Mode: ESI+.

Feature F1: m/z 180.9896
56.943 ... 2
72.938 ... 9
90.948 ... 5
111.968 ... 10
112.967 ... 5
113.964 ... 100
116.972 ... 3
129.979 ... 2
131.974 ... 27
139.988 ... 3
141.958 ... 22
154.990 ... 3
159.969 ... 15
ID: Likely inorganic or metal-containing ion. (p = 0.80). RT = 504 s

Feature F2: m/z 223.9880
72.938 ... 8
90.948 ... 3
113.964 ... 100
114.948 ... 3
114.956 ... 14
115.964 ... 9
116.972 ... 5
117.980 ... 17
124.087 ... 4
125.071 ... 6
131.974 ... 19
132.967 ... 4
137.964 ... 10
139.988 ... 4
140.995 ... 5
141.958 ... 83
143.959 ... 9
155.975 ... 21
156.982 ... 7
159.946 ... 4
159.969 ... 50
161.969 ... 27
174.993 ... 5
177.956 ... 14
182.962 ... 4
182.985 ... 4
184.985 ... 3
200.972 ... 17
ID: Likely inorganic or metal-containing ion. (p = 0.80). RT = 502 s

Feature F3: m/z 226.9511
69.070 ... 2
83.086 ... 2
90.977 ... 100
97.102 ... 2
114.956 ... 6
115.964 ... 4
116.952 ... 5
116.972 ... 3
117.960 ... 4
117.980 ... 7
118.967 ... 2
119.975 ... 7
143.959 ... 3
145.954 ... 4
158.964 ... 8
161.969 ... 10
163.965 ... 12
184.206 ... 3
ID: Likely inorganic or metal-containing ion. (p = 0.80). RT = 498 s

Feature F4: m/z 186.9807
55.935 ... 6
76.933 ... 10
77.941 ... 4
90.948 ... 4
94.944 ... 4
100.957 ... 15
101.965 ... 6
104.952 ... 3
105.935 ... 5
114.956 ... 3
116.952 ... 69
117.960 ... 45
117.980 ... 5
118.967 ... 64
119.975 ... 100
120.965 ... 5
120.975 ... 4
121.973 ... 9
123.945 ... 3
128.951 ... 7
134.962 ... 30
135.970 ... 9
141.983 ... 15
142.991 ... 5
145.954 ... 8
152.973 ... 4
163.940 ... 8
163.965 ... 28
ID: Likely inorganic or metal-containing ion. (p = 0.80). RT = 501 s

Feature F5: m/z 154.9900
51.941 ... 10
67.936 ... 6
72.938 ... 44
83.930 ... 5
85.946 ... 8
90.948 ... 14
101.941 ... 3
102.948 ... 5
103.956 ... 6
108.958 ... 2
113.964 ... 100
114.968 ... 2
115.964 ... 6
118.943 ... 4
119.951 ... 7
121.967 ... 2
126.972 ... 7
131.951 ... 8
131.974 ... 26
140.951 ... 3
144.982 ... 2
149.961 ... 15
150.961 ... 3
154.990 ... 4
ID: Likely inorganic or metal-containing ion. (p = 0.80). RT = 502 s

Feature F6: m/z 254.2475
55.055 ... 11 = C4H7+
57.071 ... 16 = C4H9+
58.066 ... 1
60.045 ... 19 = C2H6NO+
67.055 ... 1
69.070 ... 40 = C5H9+
70.074 ... 2
71.086 ... 9 = C5H11+
72.081 ... 1
81.070 ... 1
83.086 ... 30 = C6H11+
84.089 ... 2
85.102 ... 9 = C6H13+
86.097 ... 1
86.105 ... 1
97.102 ... 23 = C7H13+
98.105 ... 2
100.112 ... 2
111.117 ... 16 = C8H15+
112.120 ... 1
125.132 ... 8 = C9H17+
126.136 ... 1
139.148 ... 2
195.211 ... 4 = C14H27+ (loss of C2H5NO)
212.237 ... 48 = C14H30N+ (loss of C2H2O)
213.240 ... 8
254.247 ... 100 = C16H32NO+ precursor
ID: C16H32NO+; most likely C16H31NO as [M+H]+. No structure assigned. (p = 0.82). RT = 500 s

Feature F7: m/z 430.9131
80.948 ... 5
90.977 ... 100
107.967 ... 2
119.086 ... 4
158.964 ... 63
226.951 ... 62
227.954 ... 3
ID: Likely salt cluster ion: C6H6O12Na7+. (p = 0.84). RT = 498 s

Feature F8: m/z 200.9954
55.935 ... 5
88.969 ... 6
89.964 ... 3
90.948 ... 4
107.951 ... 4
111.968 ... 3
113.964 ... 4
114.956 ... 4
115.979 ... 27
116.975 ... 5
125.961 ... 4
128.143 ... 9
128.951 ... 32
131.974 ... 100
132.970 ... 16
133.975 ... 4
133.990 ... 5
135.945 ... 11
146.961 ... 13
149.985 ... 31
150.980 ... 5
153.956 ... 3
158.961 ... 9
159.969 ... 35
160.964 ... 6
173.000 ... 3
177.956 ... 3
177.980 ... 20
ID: Likely inorganic or metal-containing ion. (p = 0.80). RT = 502 s

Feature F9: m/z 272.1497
57.071 ... 3 = C4H9+
85.102 ... 3 = C6H13+
87.018 ... 4
88.076 ... 10 = C4H10NO+
90.977 ... 5
106.087 ... 6
124.087 ... 33 = C6H10N3+
128.143 ... 4
148.087 ... 17 = C8H10N3+
149.071 ... 6 = C8H9N2O+
150.103 ... 5 = C8H12N3+
154.172 ... 4
184.889 ... 13
189.113 ... 14 = C10H13N4+ (loss of C4H5NO)
199.216 ... 5
203.803 ... 4
213.113 ... 5
219.229 ... 4
228.231 ... 5
230.140 ... 44 = C12H16N5+ (loss of C2H2O)
231.124 ... 22 = C12H15N4O+ (loss of C2H3N)
231.143 ... 6
231.289 ... 4
232.126 ... 4
253.055 ... 4
254.248 ... 15
256.263 ... 14
272.150 ... 100 = C14H18N5O+ precursor
ID: Tentative composition C14H18N5O+. Another ion of the same compound would help confirm this. (p = 0.74). RT = 498 s

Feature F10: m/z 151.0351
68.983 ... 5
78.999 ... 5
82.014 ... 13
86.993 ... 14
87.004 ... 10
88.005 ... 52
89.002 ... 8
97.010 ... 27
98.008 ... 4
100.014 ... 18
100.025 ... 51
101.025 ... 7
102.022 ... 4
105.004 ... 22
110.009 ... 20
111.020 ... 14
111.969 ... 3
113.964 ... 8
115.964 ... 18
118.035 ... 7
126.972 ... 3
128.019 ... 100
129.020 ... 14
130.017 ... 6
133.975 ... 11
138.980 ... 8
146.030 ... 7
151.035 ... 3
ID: Likely magnesium adduct ion: MgC5H7N2O2+. This scan alone may not settle the call. (p = 0.77). RT = 503 s

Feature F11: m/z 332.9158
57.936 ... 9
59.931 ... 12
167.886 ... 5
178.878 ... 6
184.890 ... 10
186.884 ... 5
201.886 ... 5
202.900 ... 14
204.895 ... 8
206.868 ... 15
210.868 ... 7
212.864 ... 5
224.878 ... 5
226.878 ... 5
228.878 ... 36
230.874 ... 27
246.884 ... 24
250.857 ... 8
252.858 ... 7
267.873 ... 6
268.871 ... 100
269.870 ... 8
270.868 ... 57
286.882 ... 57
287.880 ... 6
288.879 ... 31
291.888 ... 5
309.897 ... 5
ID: Likely inorganic or metal-containing ion. (p = 0.80). RT = 501 s

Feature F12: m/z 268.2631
55.055 ... 12 = C4H7+
57.071 ... 22 = C4H9+
58.066 ... 1
58.074 ... 1
60.045 ... 17 = C2H6NO+
69.071 ... 38 = C5H9+
70.074 ... 2
71.086 ... 13 = C5H11+
72.089 ... 1
80.948 ... 2
81.070 ... 2 = C6H9+
83.086 ... 34 = C6H11+
84.089 ... 2
85.102 ... 9 = C6H13+
86.097 ... 1
95.086 ... 1
97.102 ... 24 = C7H13+
98.105 ... 2
100.112 ... 2 = C6H14N+
111.117 ... 12 = C8H15+
125.132 ... 6 = C9H17+
128.143 ... 1
139.148 ... 3 = C10H19+
209.190 ... 1
209.226 ... 3 = C15H29+ (loss of C2H5NO)
226.253 ... 48 = C15H32N+ (loss of C2H2O)
227.256 ... 9
268.263 ... 100 = C17H34NO+ precursor
ID: Tentative composition C17H34NO+. (p = 0.88). RT = 501 s

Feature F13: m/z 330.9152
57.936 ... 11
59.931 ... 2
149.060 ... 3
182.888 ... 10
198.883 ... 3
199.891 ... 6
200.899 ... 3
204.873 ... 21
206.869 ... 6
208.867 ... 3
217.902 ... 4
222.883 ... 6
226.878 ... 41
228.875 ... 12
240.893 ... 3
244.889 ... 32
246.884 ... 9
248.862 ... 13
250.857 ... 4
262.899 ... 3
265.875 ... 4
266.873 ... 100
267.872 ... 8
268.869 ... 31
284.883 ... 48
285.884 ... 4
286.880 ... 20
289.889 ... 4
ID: Likely inorganic or metal-containing ion. (p = 0.80). RT = 501 s

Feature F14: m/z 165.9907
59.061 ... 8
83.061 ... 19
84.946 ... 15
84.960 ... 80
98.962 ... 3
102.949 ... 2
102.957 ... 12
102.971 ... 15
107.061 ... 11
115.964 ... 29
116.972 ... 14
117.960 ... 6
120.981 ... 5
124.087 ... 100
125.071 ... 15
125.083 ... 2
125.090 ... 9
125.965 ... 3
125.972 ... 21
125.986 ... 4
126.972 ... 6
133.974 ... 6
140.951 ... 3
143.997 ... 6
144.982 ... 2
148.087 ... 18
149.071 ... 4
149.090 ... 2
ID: Likely inorganic or metal-containing ion. This scan alone may not settle the call. (p = 0.78). RT = 499 s

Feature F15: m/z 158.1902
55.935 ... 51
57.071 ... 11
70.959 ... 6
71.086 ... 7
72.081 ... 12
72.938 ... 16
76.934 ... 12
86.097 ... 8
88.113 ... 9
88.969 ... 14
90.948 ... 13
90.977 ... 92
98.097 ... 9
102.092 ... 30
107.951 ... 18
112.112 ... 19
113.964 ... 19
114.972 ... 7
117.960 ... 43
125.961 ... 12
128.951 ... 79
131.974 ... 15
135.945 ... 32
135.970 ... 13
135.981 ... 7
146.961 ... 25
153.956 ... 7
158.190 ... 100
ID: C10H24N+; most likely C10H23N as [M+H]+. No structure assigned. Much of the strong signal is not assigned to this ion. RT = 499 s

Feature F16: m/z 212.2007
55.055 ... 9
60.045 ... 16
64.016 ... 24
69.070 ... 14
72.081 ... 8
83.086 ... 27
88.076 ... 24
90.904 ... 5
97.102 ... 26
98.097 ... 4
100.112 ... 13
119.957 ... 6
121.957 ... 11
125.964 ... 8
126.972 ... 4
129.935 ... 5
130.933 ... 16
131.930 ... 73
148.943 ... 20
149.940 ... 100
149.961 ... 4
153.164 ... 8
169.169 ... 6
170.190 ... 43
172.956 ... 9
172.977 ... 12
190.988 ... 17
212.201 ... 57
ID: Tentative composition C13H26NO+. Much of the strong signal is not assigned to this ion. RT = 500 s

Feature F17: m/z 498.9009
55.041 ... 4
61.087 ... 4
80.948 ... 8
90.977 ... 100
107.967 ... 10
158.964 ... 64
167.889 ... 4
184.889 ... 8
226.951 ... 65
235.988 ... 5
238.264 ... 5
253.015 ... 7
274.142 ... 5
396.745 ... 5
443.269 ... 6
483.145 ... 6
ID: Likely salt cluster ion: C7H3O10F6Na6+. (p = 0.96). RT = 498 s

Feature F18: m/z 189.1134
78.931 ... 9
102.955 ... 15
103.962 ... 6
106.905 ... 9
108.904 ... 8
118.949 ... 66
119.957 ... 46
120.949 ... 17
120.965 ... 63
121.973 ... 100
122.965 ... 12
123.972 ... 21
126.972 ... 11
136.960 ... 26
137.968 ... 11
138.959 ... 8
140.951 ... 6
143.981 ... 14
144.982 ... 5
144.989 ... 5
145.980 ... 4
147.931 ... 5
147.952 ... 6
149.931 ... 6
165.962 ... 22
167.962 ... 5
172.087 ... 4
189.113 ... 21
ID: Likely inorganic or metal-containing ion. This scan alone may not settle the call. (p = 0.78). RT = 499 s

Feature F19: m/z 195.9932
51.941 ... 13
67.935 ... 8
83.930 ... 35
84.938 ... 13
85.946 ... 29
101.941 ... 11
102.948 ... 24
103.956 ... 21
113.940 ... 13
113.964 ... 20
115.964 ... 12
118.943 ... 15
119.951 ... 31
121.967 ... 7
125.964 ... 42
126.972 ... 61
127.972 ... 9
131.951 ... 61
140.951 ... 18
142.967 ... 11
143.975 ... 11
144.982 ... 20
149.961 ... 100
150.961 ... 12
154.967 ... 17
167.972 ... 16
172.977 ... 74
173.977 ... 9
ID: Likely inorganic or metal-containing ion. (p = 0.80). RT = 500 s

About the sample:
Source: Homo sapiens
Instrument: Q Exactive
Sample metadata: material: blood plasma
Title: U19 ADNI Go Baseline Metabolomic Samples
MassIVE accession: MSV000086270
